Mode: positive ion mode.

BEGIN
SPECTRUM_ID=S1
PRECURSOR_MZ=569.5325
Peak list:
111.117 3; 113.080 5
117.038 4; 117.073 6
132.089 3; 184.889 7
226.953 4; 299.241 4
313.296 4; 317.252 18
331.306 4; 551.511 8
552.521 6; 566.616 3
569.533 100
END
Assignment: Ion formula probably C39H69O2+. A better scan would help confirm this. RT = 8.4 min

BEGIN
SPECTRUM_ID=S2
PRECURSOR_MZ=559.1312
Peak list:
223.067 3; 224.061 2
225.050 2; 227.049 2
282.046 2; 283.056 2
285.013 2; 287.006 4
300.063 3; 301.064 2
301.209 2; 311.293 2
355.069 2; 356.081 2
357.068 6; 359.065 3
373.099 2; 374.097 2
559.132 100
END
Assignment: Likely siloxane background ion. A better scan would help confirm this. RT = 8.5 min

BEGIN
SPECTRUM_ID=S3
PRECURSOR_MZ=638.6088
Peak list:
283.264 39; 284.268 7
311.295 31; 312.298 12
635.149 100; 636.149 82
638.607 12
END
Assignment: Ion formula probably C40H80NO4+. A better scan would help confirm this. Some main peaks are unassigned, so the spectrum may be mixed. RT = 9.0 min

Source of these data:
Sample origin: Acinonyx jubatus
MS platform: maXis
Study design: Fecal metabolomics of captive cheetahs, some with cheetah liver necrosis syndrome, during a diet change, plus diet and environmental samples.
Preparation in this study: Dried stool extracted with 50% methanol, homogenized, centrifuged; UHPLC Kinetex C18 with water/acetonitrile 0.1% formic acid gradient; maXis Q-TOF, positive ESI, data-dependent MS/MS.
Run details: material: feces; health: healthy; treatment: Special Beef diet
Study: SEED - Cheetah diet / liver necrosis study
